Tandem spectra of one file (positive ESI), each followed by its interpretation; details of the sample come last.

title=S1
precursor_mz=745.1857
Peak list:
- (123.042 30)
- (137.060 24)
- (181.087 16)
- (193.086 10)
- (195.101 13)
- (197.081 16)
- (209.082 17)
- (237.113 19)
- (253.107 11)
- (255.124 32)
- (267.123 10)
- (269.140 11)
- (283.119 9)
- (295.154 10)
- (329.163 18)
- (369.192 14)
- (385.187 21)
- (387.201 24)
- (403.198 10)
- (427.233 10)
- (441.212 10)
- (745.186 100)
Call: Formula candidates: C25H37N4O22+, score 0.09. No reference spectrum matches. RT 12.4 min.

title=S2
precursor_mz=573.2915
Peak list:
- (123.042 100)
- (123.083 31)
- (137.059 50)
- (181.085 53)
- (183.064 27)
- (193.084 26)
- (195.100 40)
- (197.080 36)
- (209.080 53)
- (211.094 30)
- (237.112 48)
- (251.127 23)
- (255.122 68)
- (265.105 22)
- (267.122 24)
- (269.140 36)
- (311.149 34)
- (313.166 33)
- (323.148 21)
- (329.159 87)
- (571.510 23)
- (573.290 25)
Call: Formula candidates: C28H45O12+, score 0.12. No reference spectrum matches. RT 12.1 min.

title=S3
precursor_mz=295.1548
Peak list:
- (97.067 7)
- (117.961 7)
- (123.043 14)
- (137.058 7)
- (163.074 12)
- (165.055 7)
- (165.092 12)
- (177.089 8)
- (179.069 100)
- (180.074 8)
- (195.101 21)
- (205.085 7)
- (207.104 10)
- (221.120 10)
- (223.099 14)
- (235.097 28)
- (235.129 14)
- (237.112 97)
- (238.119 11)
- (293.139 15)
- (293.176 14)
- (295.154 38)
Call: Formula candidates: C16H23O5+, score 0.25. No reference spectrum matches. RT 12.4 min.

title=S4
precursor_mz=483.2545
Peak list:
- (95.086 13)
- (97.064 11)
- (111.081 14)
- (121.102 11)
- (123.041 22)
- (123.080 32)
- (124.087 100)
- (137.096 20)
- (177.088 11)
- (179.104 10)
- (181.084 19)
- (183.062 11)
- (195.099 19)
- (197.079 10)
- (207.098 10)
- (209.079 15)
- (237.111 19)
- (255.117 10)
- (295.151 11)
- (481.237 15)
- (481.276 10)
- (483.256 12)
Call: Fragments with one fitting formula: 121.102 C9H13+, 95.086 C7H11+. Formula candidates: C23H40NaO9+, score 0.14. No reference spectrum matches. RT 11.4 min.

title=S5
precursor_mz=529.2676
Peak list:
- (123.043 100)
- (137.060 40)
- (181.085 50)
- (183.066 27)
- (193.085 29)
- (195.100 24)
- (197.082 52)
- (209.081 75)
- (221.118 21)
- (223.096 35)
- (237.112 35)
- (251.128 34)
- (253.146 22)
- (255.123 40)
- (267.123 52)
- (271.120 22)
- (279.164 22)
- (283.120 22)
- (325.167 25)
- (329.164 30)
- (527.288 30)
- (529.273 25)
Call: Formula candidates: C23H45O11S+, score 0.13. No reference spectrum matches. RT 12.5 min.

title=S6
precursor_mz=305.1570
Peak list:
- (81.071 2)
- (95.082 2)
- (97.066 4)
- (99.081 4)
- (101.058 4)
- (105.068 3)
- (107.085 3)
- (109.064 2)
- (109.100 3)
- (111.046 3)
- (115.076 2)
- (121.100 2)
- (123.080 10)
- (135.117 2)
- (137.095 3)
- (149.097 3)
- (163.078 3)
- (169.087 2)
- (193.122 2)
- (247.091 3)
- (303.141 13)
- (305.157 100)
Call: Fragments with one fitting formula: 135.117 C10H15+, 99.081 C6H11O+, 97.066 C6H9O+. Formula: undetermined. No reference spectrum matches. RT 11.5 min.

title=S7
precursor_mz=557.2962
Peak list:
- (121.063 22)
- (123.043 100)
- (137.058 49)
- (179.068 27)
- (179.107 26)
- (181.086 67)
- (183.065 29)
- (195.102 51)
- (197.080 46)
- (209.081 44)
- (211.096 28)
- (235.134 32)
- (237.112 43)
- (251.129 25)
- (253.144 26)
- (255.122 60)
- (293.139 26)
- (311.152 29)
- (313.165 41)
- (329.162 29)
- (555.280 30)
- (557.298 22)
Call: Formula candidates: C25H49O11S+, score 0.08. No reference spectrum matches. RT 12.3 min.

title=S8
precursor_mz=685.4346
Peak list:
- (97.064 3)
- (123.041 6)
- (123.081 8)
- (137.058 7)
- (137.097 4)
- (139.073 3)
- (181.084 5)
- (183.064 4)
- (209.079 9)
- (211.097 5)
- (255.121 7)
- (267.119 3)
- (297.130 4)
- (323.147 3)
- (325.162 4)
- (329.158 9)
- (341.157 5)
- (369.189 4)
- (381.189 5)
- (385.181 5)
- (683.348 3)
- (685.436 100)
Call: Fragments with one fitting formula: 123.081 C8H11O+. Formula: undetermined. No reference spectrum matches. RT 11.5 min.

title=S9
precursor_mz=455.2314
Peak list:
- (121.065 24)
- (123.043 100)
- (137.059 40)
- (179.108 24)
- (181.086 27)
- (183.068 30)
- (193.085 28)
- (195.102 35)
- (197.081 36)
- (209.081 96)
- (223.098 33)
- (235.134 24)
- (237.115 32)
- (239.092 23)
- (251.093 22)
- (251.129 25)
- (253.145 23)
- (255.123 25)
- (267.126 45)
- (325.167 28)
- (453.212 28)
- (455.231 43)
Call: Formula candidates: C29H31N2O3+, score 0.09. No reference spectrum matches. RT 12.7 min.

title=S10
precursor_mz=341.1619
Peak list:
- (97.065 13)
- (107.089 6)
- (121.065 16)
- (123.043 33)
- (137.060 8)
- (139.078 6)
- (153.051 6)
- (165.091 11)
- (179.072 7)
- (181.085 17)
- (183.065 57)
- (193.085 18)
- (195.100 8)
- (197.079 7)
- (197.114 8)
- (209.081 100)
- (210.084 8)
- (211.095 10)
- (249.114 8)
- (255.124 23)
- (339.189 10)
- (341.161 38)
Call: Formula candidates: C16H26N2O4P+, score 0.25. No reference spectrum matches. RT 12.5 min.

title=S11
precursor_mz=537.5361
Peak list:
- (97.066 1)
- (123.042 3)
- (123.080 3)
- (124.087 5)
- (137.059 1)
- (137.096 2)
- (139.076 1)
- (179.107 1)
- (181.085 2)
- (193.083 1)
- (195.100 1)
- (209.079 2)
- (221.115 1)
- (255.123 1)
- (281.295 17) [C18H37N2+]
- (282.280 100) [C18H36NO+]
- (283.282 18)
- (284.288 2)
- (295.155 2)
- (299.306 24) [C18H39N2O+]
- (300.310 4)
- (537.535 3) [precursor]
Call: Tentatively N-[2-(hexadecanoylamino)ethyl]hexadecanamide, CCCCCCCCCCCCCCCC(=O)NCCNC(=O)CCCCCCCCCCCCCCC or a related isomer (C34H68N2O2, [M+H]+). Likely class: Fatty Acyls. Estimated probability 0.67. RT 11.7 min.
Chance of each structure for C34H68N2O2 [M+H]+: N-[2-(hexadecanoylamino)ethyl]hexadecanamide, CCCCCCCCCCCCCCCC(=O)NCCNC(=O)CCCCCCCCCCCCCCC, p=0.67; other, p=0.33

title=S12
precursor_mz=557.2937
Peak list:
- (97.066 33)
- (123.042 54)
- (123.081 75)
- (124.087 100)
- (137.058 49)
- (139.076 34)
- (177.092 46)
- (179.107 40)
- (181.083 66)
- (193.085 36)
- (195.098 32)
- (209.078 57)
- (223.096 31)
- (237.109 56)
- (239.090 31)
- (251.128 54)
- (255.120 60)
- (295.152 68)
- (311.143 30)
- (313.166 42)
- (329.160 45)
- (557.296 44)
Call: Fragments with one fitting formula: 123.081 C8H11O+. Formula: undetermined. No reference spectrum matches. RT 11.8 min.

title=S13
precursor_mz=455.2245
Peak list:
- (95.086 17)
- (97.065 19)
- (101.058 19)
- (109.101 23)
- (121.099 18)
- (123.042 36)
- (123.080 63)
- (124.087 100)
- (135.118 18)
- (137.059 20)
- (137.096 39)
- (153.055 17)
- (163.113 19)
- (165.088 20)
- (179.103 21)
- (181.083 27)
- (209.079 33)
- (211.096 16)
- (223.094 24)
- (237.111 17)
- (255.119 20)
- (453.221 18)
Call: Fragments with one fitting formula: 109.101 C8H13+, 95.086 C7H11+. Formula: undetermined. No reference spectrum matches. RT 11.6 min.

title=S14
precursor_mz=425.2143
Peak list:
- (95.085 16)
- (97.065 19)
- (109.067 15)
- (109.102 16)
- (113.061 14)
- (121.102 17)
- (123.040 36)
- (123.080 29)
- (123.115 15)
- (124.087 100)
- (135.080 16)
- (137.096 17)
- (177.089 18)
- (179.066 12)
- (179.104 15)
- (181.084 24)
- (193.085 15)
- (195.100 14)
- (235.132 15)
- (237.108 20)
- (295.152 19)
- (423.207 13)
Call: Fragments with one fitting formula: 121.102 C9H13+, 113.061 C6H9O2+, 109.102 C8H13+. Formula: undetermined. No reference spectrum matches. RT 11.4 min.

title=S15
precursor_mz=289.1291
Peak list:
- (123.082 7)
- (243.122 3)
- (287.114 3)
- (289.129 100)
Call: Tentative composition C12H18N4NaO3+. A better scan would help confirm this. RT 12.3 min.

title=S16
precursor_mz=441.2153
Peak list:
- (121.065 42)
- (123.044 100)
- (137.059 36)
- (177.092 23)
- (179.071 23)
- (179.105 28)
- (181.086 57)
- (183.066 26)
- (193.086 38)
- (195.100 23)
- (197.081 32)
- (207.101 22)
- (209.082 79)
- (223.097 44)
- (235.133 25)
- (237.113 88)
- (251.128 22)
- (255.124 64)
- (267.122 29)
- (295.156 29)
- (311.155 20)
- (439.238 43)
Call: Mass differences fit C6H10O4 to 295.156. Formula candidates: C28H29N2O3+, score 0.10. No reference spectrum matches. RT 12.5 min.

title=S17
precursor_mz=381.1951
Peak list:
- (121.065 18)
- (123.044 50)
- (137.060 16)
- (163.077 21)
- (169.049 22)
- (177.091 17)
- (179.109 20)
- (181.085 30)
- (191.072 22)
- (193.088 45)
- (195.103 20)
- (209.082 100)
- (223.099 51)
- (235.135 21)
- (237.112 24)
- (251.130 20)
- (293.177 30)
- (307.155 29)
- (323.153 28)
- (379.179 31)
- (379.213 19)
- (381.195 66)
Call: Mass differences fit C6H10O4 to 235.135. Formula: undetermined. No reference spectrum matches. RT 12.7 min.

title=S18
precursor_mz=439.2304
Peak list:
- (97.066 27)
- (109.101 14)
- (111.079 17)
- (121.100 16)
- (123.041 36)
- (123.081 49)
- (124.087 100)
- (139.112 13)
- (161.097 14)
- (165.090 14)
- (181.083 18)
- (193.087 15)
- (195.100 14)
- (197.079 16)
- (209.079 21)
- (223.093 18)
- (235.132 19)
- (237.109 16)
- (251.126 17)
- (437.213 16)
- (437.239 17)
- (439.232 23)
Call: Fragments with one fitting formula: 123.081 C8H11O+, 97.066 C6H9O+. Formula: undetermined. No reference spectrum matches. RT 11.7 min.

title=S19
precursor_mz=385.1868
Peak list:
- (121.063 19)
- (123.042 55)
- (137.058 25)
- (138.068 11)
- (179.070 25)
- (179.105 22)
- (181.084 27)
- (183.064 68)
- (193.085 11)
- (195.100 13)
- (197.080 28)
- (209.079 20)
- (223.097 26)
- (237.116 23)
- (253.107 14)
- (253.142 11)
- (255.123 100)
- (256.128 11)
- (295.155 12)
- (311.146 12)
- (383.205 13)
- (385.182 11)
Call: Probably not a sample metabolite as such: calcium adduct ion, CaC17H33N2O3S+. Estimated probability 0.59. RT 12.2 min.

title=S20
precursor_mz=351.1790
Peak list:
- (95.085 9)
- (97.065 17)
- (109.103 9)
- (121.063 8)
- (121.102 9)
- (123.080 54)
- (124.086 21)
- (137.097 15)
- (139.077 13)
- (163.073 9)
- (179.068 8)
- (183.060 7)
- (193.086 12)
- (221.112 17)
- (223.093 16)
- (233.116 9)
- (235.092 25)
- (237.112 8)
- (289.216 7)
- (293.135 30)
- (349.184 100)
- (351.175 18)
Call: Fragments with one fitting formula: 137.097 C9H13O+, 121.102 C9H13+, 95.085 C7H11+. Formula: undetermined. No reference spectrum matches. RT 11.7 min.

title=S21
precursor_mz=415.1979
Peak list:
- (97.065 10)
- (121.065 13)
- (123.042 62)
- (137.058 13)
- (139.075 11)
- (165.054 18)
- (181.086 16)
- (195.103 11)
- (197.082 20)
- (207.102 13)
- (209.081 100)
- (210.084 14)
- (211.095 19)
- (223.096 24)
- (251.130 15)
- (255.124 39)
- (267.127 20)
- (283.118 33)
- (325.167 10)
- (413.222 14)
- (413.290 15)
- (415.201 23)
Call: Formula candidates: C19H32N2O6P+, score 0.11. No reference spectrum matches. RT 12.4 min.

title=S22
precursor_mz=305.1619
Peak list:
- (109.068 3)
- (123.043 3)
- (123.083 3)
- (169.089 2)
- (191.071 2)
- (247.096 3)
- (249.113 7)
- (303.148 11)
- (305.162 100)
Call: Formula candidates: C20H21N2O+, score 0.21. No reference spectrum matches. RT 12.6 min.

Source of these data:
Sample origin: Homo sapiens
Mass spectrometer: maXis
Study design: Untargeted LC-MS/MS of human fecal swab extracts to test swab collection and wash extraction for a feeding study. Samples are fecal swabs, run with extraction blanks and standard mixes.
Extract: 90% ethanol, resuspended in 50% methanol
Method: C18 RP-UHPLC, positive ESI, Bruker maXis Impact HD
Material: feces (swab extract)
Project: feeding study
Tags: human, fecal, swab wash test
